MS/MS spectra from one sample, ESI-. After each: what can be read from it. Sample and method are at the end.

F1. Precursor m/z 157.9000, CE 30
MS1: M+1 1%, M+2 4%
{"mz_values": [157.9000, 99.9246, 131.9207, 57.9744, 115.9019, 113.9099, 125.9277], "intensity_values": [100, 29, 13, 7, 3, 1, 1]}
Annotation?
Reads as inorganic or metal-containing ion. Retention time: 1.1 min.

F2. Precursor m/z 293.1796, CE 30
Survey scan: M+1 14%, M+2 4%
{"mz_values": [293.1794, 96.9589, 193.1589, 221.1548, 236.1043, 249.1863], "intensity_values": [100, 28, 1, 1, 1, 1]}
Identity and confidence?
Likely formula C14H30O4S ([M-H]-, ion C14H29O4S-). Class: Organic sulfuric acids and derivatives. Retention time: 1.0 min.
Peak assignments: 293.1794: C14H29O4S- (precursor); 193.1589: C13H21O- (CH8O3S lost); 96.9589: HO4S- (C14H28 lost)
Candidates for C14H30O4S [M-H]-, with the chance of each: 0.30 Myristyl sulfate, CCCCCCCCCCCCCCOS(=O)(=O)O; 0.11 sodium-tetradecyl-sulfate, CCCCC(CC)CCC(CC(C)C)OS(=O)(=O)O; 0.59 not listed

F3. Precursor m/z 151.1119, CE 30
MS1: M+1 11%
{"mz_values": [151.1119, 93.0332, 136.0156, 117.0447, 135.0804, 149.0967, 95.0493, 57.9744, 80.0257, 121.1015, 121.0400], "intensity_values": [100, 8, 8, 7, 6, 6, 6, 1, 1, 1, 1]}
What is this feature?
Best ion formula, uncertain: C10H15O-. Retention time: 1.0 min.
Peak assignments: 151.1119: C10H15O- (precursor); 135.0804: C9H11O- (CH4 lost); 121.1015: C9H13- (CH2O lost); 95.0493: C6H7O- (C4H8 lost); 93.0332: C6H5O- (C4H10 lost)

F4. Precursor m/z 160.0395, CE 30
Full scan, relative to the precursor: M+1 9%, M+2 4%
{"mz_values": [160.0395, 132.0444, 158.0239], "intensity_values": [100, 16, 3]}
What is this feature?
Likely formula C9H7NO2 ([M-H]-, ion C9H6NO2-). This scan alone may not settle the call. Retention time: 1.0 min.
Peak assignments: 160.0395: C9H6NO2- (precursor); 132.0444: C8H6NO- (CO lost)

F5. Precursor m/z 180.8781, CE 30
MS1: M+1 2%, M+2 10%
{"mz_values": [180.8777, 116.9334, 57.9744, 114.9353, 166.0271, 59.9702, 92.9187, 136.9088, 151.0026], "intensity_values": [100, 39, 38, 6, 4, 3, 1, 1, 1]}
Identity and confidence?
Reads as inorganic or metal-containing ion. Retention time: 1.1 min.

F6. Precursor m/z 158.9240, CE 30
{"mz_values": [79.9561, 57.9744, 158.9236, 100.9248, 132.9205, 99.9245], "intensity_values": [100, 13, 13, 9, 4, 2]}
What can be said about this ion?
Reads as inorganic or metal-containing ion. Retention time: 1.1 min.

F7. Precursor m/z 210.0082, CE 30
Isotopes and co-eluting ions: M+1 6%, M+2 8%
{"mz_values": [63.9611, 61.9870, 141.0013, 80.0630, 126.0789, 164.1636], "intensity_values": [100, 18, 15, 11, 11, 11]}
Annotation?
Best ion formula, uncertain: C5H8NO6S-. This scan alone may not settle the call. Retention time: 1.0 min.

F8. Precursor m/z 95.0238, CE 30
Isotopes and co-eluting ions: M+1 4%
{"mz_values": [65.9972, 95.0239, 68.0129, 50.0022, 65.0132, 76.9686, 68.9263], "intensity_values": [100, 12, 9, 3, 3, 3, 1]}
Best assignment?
Likely formula C4H4N2O ([M-H]-, ion C4H3N2O-). Retention time: 1.0 min.
Peak assignments: 95.0239: C4H3N2O- (precursor); 68.0129: C3H2NO- (HCN lost); 65.9972: C3NO- (CH3N lost)

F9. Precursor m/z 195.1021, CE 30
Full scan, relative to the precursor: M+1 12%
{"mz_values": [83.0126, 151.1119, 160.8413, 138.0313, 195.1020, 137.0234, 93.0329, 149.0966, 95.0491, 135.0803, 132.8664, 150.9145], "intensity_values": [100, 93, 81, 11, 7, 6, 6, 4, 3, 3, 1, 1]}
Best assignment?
Best ion formula, uncertain: C11H15O3-. Retention time: 1.0 min.
Peak assignments: 195.1020: C11H15O3- (precursor); 151.1119: C10H15O- (CO2 lost); 137.0234: C7H5O3- (C4H10 lost); 93.0329: C6H5O- (C5H10O2 lost); 83.0126: C4H3O2- (C7H12O lost)

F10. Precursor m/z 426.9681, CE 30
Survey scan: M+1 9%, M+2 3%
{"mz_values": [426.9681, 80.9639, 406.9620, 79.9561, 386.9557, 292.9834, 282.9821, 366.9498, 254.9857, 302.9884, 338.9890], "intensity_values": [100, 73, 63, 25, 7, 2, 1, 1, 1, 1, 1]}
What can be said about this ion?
Reads as inorganic or metal-containing ion. Retention time: 1.1 min.

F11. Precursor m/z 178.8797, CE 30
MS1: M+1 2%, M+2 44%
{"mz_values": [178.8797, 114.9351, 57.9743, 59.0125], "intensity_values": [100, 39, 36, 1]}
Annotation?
Reads as inorganic or metal-containing ion. Retention time: 1.0 min.

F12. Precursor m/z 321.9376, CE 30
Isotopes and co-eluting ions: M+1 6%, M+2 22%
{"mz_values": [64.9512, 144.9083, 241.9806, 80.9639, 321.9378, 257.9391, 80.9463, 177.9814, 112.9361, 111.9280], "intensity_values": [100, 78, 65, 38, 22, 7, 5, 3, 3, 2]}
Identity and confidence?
Reads as inorganic or metal-containing ion. Retention time: 1.1 min.

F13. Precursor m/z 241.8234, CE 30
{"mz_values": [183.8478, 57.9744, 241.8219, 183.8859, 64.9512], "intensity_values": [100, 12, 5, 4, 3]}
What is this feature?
Reads as inorganic or metal-containing ion. This scan alone may not settle the call. Retention time: 1.1 min.

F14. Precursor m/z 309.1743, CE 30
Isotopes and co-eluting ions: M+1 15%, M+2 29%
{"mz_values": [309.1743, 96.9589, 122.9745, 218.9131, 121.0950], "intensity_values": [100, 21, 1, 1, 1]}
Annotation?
Best ion formula, uncertain: C14H29O5S-. Retention time: 1.0 min.
Peak assignments: 309.1743: C14H29O5S- (precursor); 96.9589: HO4S-

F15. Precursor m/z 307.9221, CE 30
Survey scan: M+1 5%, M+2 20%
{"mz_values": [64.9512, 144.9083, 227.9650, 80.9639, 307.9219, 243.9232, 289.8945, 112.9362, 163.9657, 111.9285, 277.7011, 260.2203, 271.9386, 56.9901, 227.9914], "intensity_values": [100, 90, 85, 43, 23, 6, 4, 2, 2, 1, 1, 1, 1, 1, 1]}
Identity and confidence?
Reads as inorganic or metal-containing ion. Retention time: 1.1 min.

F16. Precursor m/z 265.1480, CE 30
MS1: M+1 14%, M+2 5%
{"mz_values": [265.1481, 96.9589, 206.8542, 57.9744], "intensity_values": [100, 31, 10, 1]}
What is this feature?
Likely Dodecyl sulfate, CCCCCCCCCCCCOS(=O)(=O)O or a close isomer (C12H26O4S, [M-H]-). Retention time: 1.0 min.
Peak assignments: 265.1481: C12H25O4S- (precursor); 96.9589: HO4S- (C12H24 lost)
Candidates for C12H26O4S [M-H]-, with the chance of each: 0.74 Dodecyl sulfate, CCCCCCCCCCCCOS(=O)(=O)O; 0.26 not listed

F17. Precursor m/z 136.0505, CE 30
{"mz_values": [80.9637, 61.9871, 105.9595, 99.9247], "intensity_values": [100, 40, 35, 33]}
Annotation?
Best ion formula, uncertain: C6H6N3O-. This scan alone may not settle the call. The spectrum may be mixed. Retention time: 1.0 min.

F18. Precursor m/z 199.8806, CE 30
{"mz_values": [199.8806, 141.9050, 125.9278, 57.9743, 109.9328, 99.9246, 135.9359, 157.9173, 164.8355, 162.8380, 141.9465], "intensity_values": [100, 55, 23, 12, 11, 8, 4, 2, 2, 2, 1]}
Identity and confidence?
Reads as inorganic or metal-containing ion. Retention time: 1.1 min.

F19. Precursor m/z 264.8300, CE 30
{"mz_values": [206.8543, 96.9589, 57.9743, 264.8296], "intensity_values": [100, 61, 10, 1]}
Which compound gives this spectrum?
Reads as inorganic or metal-containing ion. The spectrum may be mixed. Retention time: 1.1 min.

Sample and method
Organism or sample type: Arabidopsis thaliana
Acquired on: Thermo Q Exactive HF hybrid Orbitrap
Sample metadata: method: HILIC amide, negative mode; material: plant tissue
Dataset: Arabidopsis Nit1 knockout metabolomics
Accession: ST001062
